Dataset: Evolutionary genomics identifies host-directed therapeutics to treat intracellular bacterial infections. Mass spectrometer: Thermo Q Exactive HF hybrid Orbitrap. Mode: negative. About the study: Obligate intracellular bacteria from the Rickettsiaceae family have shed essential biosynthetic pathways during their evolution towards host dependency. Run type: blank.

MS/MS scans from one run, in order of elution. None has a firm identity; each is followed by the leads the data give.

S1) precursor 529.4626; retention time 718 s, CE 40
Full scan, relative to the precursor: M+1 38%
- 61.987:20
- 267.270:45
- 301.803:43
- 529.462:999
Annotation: Tentative composition C35H61O3-.

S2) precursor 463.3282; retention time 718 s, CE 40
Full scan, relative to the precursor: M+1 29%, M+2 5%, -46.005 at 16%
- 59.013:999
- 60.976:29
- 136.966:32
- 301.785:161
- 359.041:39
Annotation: Tentative composition C24H47O8-. A better scan would help confirm this.

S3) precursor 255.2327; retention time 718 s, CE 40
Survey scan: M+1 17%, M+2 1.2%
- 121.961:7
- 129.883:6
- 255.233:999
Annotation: Tentative composition C16H31O2-. A better scan would help confirm this.

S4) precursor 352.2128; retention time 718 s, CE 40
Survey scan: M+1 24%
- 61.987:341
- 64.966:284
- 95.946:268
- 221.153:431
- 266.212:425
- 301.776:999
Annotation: Tentative composition C19H30NO5-. A better scan would help confirm this. Some main peaks are unassigned, so the spectrum may be mixed.

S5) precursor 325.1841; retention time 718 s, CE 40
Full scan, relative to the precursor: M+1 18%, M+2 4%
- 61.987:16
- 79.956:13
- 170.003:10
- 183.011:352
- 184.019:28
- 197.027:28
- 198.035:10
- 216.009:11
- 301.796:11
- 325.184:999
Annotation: [M-H]- of C18H30O3S; a weak lead is 4-dodecan-6-ylbenzenesulfonic acid, CCCCCCC(CCCCC)c1ccc(S(=O)(=O)O)cc1 or something close to it. Estimated probability 0.52.
Fragment ions: 183.011: C8H7O3S- | 197.027: C9H9O3S- | 325.184: precursor
Possible structures for C18H30O3S [M-H]- (probability): 0.30 4-dodecan-3-ylbenzenesulfonic acid, CCCCCCCCCC(CC)c1ccc(S(=O)(=O)O)cc1 | 0.09 4-dodecan-2-ylbenzenesulfonic acid, CCCCCCCCCCC(C)c1ccc(S(=O)(=O)O)cc1 | 0.03 4-dodecan-6-ylbenzenesulfonic acid, CCCCCCC(CCCCC)c1ccc(S(=O)(=O)O)cc1 | 0.03 4-(4,6,8-trimethylnonan-3-yl)benzenesulfonic acid, CCC(c1ccc(S(=O)(=O)O)cc1)C(C)CC(C)CC(C)C | 0.55 none of these

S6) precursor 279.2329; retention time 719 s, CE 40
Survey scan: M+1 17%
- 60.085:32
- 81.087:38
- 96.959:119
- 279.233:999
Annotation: Tentative composition C18H31O2-.

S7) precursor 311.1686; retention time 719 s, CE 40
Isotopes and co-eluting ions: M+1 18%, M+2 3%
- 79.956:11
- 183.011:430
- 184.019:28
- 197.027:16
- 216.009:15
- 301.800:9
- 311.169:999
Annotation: Tentative composition C17H27O3S-. This spectrum alone may not be enough to confirm it. Estimated probability 0.79.
Fragment ions: 183.011: C8H7O3S- | 311.169: precursor
Possible structures for C17H28O3S [M-H]- (probability): 0.09 4-undecan-3-ylbenzenesulfonic acid, CCCCCCCCC(CC)c1ccc(S(=O)(=O)O)cc1 | 0.08 4-undecan-6-ylbenzenesulfonic acid, CCCCCC(CCCCC)c1ccc(S(=O)(=O)O)cc1 | 0.05 C11-LAS, CCCCCCC(CCCC)c1ccc(S(=O)(=O)O)cc1 | 0.05 4-undecan-2-ylbenzenesulfonic acid, CCCCCCCCCC(C)c1ccc(S(=O)(=O)O)cc1 | 0.73 none of these

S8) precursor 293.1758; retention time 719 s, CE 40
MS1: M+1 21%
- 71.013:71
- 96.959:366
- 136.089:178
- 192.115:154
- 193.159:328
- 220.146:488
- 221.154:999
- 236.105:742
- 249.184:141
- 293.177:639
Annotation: Tentative formulas, best first: C17H25O4- (score 0.65, explains 37%). Under C17H25O4-: main product ions: 221.154 C14H21O2-, 193.159 C13H21O-, 71.013 C3H3O2-. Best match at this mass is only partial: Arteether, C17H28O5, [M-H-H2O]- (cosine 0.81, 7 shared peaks).

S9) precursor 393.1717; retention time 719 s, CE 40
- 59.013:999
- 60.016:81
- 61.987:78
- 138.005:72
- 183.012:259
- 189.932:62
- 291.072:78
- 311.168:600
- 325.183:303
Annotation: Ion formula C19H30NaO5S-; adduct and structure open. Another ion of the same compound would help confirm this. Estimated probability 0.92. The spectrum may be mixed.
Fragment ions: 183.012: C8H7O3S- | 311.168: C17H27O3S-

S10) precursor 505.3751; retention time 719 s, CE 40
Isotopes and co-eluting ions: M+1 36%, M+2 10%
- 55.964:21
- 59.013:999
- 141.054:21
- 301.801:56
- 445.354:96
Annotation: Tentative formulas, best first: C28H49N4O4- (score 0.24, explains 79%).

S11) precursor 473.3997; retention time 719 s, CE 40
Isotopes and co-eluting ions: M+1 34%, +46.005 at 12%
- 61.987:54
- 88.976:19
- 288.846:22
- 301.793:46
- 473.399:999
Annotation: Tentative composition C31H53O3-.

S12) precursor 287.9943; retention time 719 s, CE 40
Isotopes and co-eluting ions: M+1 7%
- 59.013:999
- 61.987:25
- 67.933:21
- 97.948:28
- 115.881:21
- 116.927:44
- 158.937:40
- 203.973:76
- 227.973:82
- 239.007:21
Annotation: Tentative formulas, best first: C8H8N3O5P2- (score 0.42, explains 63%).

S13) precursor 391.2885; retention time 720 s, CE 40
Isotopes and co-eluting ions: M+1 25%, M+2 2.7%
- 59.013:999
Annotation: Tentative composition C21H43O4S-. Another ion of the same compound would help confirm this.

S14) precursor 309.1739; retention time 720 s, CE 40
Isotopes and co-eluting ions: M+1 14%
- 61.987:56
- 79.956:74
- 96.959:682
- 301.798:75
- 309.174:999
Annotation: Ion formula C14H29O5S-; adduct and structure open. A better scan would help confirm this.

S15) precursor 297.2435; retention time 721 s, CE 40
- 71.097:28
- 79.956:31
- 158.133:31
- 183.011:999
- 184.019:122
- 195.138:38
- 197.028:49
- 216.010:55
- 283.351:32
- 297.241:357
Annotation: Likely formula C18H34O3 ([M-H]-, ion C18H33O3-). The spectrum may be mixed.
